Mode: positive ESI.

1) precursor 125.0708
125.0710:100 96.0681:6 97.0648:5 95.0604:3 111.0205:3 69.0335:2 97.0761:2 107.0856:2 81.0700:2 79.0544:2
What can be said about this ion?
Ion C6H9N2O+, likely [M+H]+ of C6H8N2O; structure open. tR 16.9 min.

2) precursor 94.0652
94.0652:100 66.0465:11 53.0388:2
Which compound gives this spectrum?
The ion is C6H8N+. A better scan would help confirm this. tR 16.9 min.
Peaks: 53.0388 = C4H5+ loss of C2H3N; 94.0652 = C6H8N+ (precursor)

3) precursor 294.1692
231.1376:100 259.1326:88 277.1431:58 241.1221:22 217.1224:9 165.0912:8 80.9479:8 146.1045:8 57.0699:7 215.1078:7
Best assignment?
Neutral losses: NH3 to 277.1431, H2O + NH3 to 259.1326. Ranked ion formulas (unconfirmed): C16H24NO4+ 0.90. Top candidate: [M+NH4]+ of C16H20O4. If C16H24NO4+: fragment formulas: 277.1431 C16H21O4+, 259.1326 C16H19O3+, 241.1221 C16H17O2+, 231.1376 C15H19O2+, 217.1224 C14H17O2+, 215.1078 C14H15O2+, 165.0912 C10H13O2+, 57.0699 C4H9+. tR 16.9 min.

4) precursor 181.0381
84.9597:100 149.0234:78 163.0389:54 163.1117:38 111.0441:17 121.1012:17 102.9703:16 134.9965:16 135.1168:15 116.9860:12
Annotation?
Probably not a sample metabolite as such: calcium adduct ion, CaC4H13O5+. tR 16.9 min.

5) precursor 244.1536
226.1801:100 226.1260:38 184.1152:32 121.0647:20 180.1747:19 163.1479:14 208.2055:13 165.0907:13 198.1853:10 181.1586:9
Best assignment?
The ion is C12H22NO4+. A better scan would help confirm this. Some main peaks are unassigned, so the spectrum may be mixed. tR 16.9 min.

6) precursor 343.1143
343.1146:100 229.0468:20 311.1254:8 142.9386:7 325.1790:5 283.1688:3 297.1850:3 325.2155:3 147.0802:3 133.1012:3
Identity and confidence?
Ion C17H20NaO6+, likely [M+Na]+ of C17H20O6; structure open. tR 16.9 min.

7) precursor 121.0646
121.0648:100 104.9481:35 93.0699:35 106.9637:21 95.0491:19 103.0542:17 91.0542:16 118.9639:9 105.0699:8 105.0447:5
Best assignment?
The ion is C8H9O+. tR 17.1 min.

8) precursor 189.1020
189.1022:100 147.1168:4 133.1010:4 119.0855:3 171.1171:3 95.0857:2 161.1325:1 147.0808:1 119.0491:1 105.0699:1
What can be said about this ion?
Tentative composition C11H13N2O+. tR 17.2 min.
Peaks: 95.0857 = C7H11+ loss of C4H2N2O; 105.0699 = C8H9+ loss of C3H4N2O; 119.0491 = C8H7O+ loss of C3H6N2; 119.0855 = C9H11+ loss of C2H2N2O; 133.1010 = C10H13+ loss of CN2O; 147.0808 = C10H11O+ loss of CH2N2; 189.1022 = C11H13N2O+ (precursor)
Possible structures for C11H12N2O [M+H]+ (probability): 0.21 Antipyrine, Cc1cc(=O)n(-c2ccccc2)n1C; 0.79 something else

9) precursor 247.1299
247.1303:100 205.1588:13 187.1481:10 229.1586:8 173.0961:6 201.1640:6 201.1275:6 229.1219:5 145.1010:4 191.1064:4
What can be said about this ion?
Tentative composition C13H20NaO3+. tR 17.5 min.
Peaks: 145.1010 = C11H13+; 173.0961 = C12H13O+ loss of CH7NaO2; 191.1064 = C12H15O2+ loss of CH5NaO; 247.1303 = C13H20NaO3+ (precursor)

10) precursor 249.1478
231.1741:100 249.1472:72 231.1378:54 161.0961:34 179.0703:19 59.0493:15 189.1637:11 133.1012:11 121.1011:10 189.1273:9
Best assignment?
Ion C15H21O3+, likely [M+H]+ of C15H20O3; structure open. tR 17.5 min.
Peaks: 59.0493 = C3H7O+; 121.1011 = C9H13+; 133.1012 = C10H13+; 161.0961 = C11H13O+ loss of C4H8O2; 179.0703 = C10H11O3+ loss of C5H10; 189.1273 = C13H17O+ loss of C2H4O2; 231.1378 = C15H19O2+ loss of H2O; 249.1472 = C15H21O3+ (precursor)

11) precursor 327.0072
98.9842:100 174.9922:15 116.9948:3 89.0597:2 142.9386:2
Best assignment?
The ion is C9H19Cl3O4P+. Class: Organic phosphoric acids and derivatives. A better scan would help confirm this. tR 17.5 min.

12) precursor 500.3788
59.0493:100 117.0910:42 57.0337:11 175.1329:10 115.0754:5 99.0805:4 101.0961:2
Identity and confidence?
[M+NH4]+ of C24H50O9, probably PPG (8), CC(O)COC(C)COC(C)COC(C)COC(C)COC(C)COC(C)COC(C)CO. Class: Organooxygen compounds. tR 17.6 min.
Peaks: 57.0337 = C3H5O+; 59.0493 = C3H7O+; 115.0754 = C6H11O2+; 117.0910 = C6H13O2+; 175.1329 = C9H19O3+
Possible structures for C24H50O9 [M+NH4]+ (probability): 0.72 PPG (8), CC(O)COC(C)COC(C)COC(C)COC(C)COC(C)COC(C)COC(C)CO; 0.06 CC(O)COC(C)COC(C)COC(C)COCC(C)OCC(C)OCC(C)OCC(C)O; 0.22 something else

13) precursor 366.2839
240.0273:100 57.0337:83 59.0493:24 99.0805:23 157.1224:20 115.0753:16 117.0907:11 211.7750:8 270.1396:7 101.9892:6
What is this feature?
Ion C18H40NO6+, likely [M+NH4]+ of C18H36O6; structure open. A better scan would help confirm this. tR 17.6 min.
Peaks: 57.0337 = C3H5O+; 59.0493 = C3H7O+; 99.0805 = C6H11O+; 115.0753 = C6H11O2+; 117.0907 = C6H13O2+; 157.1224 = C9H17O2+
Possible structures for C18H36O6 [M+NH4]+ (probability): 0.31 C=CCOCC(C)OCC(C)OCC(C)OCC(C)OCC(C)O; 0.14 C=CCOC(C)COC(C)COC(C)COC(C)COC(C)CO; 0.13 CC1COC(C)COC(C)COC(C)COC(C)COC(C)CO1; 0.42 something else

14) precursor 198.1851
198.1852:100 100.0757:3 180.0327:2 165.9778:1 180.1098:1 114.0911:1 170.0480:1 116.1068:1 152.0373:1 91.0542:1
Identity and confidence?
The ion is C12H24NO+. A better scan would help confirm this. tR 17.6 min.

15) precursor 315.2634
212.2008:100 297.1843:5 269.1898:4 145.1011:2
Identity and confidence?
[M+H]+ of C17H34N2O3; best candidate, uncertain: 2-[3-(decanoylamino)propyl-dimethylazaniumyl]acetate, CCCCCCCCCC(=O)NCCC[N+](C)(C)CC(=O)[O-]. tR 17.6 min.
Peaks: 212.2008 = C13H26NO+
Possible structures for C17H34N2O3 [M+H]+ (probability): 0.64 2-[3-(decanoylamino)propyl-dimethylazaniumyl]acetate, CCCCCCCCCC(=O)NCCC[N+](C)(C)CC(=O)[O-]; 0.36 something else

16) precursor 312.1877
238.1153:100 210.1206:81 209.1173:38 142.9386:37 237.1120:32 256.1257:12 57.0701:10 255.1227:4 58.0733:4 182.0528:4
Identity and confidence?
Tentative composition C17H27O5+. The selected precursor is its M+1 isotope peak. tR 17.7 min.

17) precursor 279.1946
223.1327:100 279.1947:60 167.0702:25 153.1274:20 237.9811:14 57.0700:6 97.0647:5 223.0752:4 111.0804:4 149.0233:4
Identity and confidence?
Ion C17H27O3+, likely [M+H]+ of C17H26O3; structure open. tR 17.7 min.
Peaks: 57.0700 = C4H9+; 97.0647 = C6H9O+; 153.1274 = C10H17O+; 167.0702 = C9H11O3+; 223.1327 = C13H19O3+ loss of C4H8; 279.1947 = C17H27O3+ (precursor)

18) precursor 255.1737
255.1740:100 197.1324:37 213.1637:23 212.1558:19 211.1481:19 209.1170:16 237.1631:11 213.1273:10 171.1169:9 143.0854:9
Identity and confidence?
Tentative composition C16H24NaO+. Another ion of the same compound would help confirm this. tR 17.8 min.
Peaks: 143.0854 = C11H11+; 171.1169 = C13H15+ loss of C3H9NaO; 213.1637 = C16H21+ loss of H3NaO; 255.1740 = C16H24NaO+ (precursor)

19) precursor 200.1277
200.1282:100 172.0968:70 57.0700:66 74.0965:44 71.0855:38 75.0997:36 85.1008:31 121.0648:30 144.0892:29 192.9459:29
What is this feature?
Ion C10H18NO3+, likely [M+H]+ of C10H17NO3; structure open. tR 17.8 min.
Peaks: 57.0700 = C4H9+; 71.0855 = C5H11+; 74.0965 = C4H12N+; 85.1008 = C6H13+; 121.0648 = C8H9O+ loss of C2H9NO2; 172.0968 = C8H14NO3+ loss of C2H4; 200.1282 = C10H18NO3+ (precursor)

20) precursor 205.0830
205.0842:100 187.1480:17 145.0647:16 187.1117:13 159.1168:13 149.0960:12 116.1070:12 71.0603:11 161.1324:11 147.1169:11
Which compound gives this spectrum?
Tentative composition C10H14NaO3+. The call may need more than this one scan. tR 17.9 min.

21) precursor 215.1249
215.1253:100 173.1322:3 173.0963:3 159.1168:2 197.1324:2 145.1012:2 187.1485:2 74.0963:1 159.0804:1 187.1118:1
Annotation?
Small ions: 74.0963 C4H12N+. tR 18.1 min.

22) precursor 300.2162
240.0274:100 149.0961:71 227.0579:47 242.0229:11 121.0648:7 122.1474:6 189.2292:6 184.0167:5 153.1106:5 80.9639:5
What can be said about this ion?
The ion is C16H30NO4+. A better scan would help confirm this. tR 18.1 min.

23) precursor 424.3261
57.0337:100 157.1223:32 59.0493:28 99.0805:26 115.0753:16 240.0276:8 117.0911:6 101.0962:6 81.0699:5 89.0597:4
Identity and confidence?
[M+NH4]+ of C21H42O7; best candidate, uncertain: C=CCOCC(C)OCC(C)OCC(C)OCC(C)OCC(C)OCC(C)O. Class: Organooxygen compounds. tR 18.1 min.
Peaks: 57.0337 = C3H5O+; 59.0493 = C3H7O+; 81.0699 = C6H9+; 99.0805 = C6H11O+; 101.0962 = C6H13O+; 115.0753 = C6H11O2+; 117.0911 = C6H13O2+; 157.1223 = C9H17O2+
Possible structures for C21H42O7 [M+NH4]+ (probability): 0.61 C=CCOCC(C)OCC(C)OCC(C)OCC(C)OCC(C)OCC(C)O; 0.03 C=CCOC(C)COC(C)COC(C)COC(C)COC(C)COC(C)CO (in silico); 0.36 something else

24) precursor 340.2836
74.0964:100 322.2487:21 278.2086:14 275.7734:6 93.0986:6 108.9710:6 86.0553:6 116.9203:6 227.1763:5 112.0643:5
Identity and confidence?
Tentative composition C20H38NO3+. tR 18.2 min.
Peaks: 74.0964 = C4H12N+; 322.2487 = C20H34O3+•
Possible structures for C20H37NO3 [M+H]+ (probability): 0.34 16-(butylamino)-16-oxohexadec-11-enoic acid, CCCCNC(=O)CCCC=CCCCCCCCCCC(=O)O; 0.04 Rociverine, CCN(CC)CC(C)OC(=O)C1CCCCC1(O)C1CCCCC1; 0.62 something else

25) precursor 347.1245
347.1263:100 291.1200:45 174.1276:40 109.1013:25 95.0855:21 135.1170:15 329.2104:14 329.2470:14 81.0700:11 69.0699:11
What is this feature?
The ion is C20H20NaO4+. Another ion of the same compound would help confirm this. tR 18.3 min.

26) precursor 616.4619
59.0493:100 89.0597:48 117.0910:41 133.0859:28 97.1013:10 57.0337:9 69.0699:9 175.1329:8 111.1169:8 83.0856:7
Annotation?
[M+NH4]+ of C30H62O11, probably PPG (10), CC(O)COC(C)COC(C)COC(C)COC(C)COC(C)COC(C)COC(C)COC(C)COC(C)CO. tR 18.3 min.
Peaks: 57.0337 = C3H5O+; 59.0493 = C3H7O+; 69.0699 = C5H9+; 83.0856 = C6H11+; 89.0597 = C4H9O2+; 97.1013 = C7H13+; 111.1169 = C8H15+; 117.0910 = C6H13O2+; 133.0859 = C6H13O3+; 175.1329 = C9H19O3+
Possible structures for C30H62O11 [M+NH4]+ (probability): 0.75 PPG (10), CC(O)COC(C)COC(C)COC(C)COC(C)COC(C)COC(C)COC(C)COC(C)COC(C)CO; 0.06 CC(O)COC(C)COC(C)COC(C)COC(C)COCC(C)OCC(C)OCC(C)OCC(C)OCC(C)O; 0.19 something else

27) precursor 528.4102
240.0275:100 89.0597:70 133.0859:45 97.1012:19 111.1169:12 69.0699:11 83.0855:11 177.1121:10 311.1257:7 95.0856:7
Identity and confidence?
The ion is C26H58NO9+. tR 18.3 min.
Peaks: 69.0699 = C5H9+; 83.0855 = C6H11+; 89.0597 = C4H9O2+; 95.0856 = C7H11+; 97.1012 = C7H13+; 111.1169 = C8H15+; 133.0859 = C6H13O3+; 177.1121 = C8H17O4+

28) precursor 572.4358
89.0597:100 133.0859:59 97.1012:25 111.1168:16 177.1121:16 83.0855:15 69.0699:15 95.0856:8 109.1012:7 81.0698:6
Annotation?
Ion C28H62NO10+, likely [M+NH4]+ of C28H58O10; structure open. tR 18.4 min.
Peaks: 69.0699 = C5H9+; 81.0698 = C6H9+; 83.0855 = C6H11+; 89.0597 = C4H9O2+; 95.0856 = C7H11+; 97.1012 = C7H13+; 109.1012 = C8H13+; 111.1168 = C8H15+; 133.0859 = C6H13O3+; 177.1121 = C8H17O4+
Possible structures for C28H58O10 [M+NH4]+ (probability): 0.19 CCCCCCCCCCC(O)COCCOCCOCCOCCOCCOCCOCCOCCO; 0.11 OCCCCCCCCCCCCOCCOCCOCCOCCOCCOCCOCCOCCO (in silico); 0.70 something else

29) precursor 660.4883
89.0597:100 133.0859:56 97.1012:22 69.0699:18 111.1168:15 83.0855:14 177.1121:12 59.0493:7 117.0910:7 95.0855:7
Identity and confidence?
[M+NH4]+ of C32H66O12; a weak lead is CCCCCCCCCCOCCOCCOCCOCCOCCOCCOCCOCCOCCOCCOCCO or something close to it. tR 18.4 min.
Peaks: 59.0493 = C3H7O+; 69.0699 = C5H9+; 83.0855 = C6H11+; 89.0597 = C4H9O2+; 95.0855 = C7H11+; 97.1012 = C7H13+; 111.1168 = C8H15+; 117.0910 = C6H13O2+; 133.0859 = C6H13O3+; 177.1121 = C8H17O4+
Possible structures for C32H66O12 [M+NH4]+ (probability): 0.57 CCCCCCCCCCOCCOCCOCCOCCOCCOCCOCCOCCOCCOCCOCCO; 0.43 something else

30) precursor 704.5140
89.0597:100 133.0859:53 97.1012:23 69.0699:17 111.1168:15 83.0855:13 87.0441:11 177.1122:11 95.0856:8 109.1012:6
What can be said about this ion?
Ion C34H74NO13+, likely [M+NH4]+ of C34H70O13; structure open. tR 18.4 min.
Peaks: 69.0699 = C5H9+; 83.0855 = C6H11+; 87.0441 = C4H7O2+; 89.0597 = C4H9O2+; 95.0856 = C7H11+; 97.1012 = C7H13+; 109.1012 = C8H13+; 111.1168 = C8H15+; 133.0859 = C6H13O3+; 177.1122 = C8H17O4+
Possible structures for C34H70O13 [M+NH4]+ (probability): 0.08 CCCCCCCCCCC(O)COCCOCCOCCOCCOCCOCCOCCOCCOCCOCCOCCO; 0.06 OCCCCCCCCCCCCOCCOCCOCCOCCOCCOCCOCCOCCOCCOCCOCCO (in silico); 0.86 something else

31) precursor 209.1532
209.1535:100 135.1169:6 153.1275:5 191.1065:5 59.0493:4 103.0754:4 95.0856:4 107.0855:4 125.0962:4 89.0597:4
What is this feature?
Ion C13H21O2+, likely [M+H]+ of C13H20O2; structure open. tR 18.6 min.
Peaks: 59.0493 = C3H7O+; 95.0856 = C7H11+; 103.0754 = C5H11O2+; 107.0855 = C8H11+; 125.0962 = C8H13O+ loss of C5H8O; 135.1169 = C10H15+ loss of C3H6O2; 153.1275 = C10H17O+ loss of C3H4O; 209.1535 = C13H21O2+ (precursor)

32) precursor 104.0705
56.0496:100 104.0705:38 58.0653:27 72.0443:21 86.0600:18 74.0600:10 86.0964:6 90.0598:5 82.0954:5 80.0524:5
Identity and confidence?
Ion C4H10NO2+, likely [M+H]+ of C4H9NO2; structure open. tR 18.6 min.
Peaks: 56.0496 = C3H6N+ loss of CH4O2; 58.0653 = C3H8N+ loss of CH2O2; 72.0443 = C3H6NO+ loss of CH4O; 74.0600 = C3H8NO+ loss of CH2O; 86.0600 = C4H8NO+ loss of H2O; 104.0705 = C4H10NO2+ (precursor)

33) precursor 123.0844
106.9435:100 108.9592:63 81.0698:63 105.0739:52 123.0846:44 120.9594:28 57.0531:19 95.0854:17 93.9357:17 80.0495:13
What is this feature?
Neutral losses: H2O to 105.0739. tR 18.6 min.

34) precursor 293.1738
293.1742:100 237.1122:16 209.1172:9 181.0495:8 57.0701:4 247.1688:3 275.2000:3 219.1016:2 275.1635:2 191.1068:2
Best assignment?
Ion C17H25O4+, likely [M+H]+ of C17H24O4; structure open. A better scan would help confirm this. tR 18.7 min.
Peaks: 57.0701 = C4H9+; 181.0495 = C9H9O4+; 191.1068 = C12H15O2+; 209.1172 = C12H17O3+ loss of C5H8O; 219.1016 = C13H15O3+ loss of C4H10O; 237.1122 = C13H17O4+ loss of C4H8; 247.1688 = C16H23O2+ loss of CH2O2; 275.1635 = C17H23O3+ loss of H2O; 293.1742 = C17H25O4+ (precursor)

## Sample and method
Acquired on: Q Exactive HF
Preparation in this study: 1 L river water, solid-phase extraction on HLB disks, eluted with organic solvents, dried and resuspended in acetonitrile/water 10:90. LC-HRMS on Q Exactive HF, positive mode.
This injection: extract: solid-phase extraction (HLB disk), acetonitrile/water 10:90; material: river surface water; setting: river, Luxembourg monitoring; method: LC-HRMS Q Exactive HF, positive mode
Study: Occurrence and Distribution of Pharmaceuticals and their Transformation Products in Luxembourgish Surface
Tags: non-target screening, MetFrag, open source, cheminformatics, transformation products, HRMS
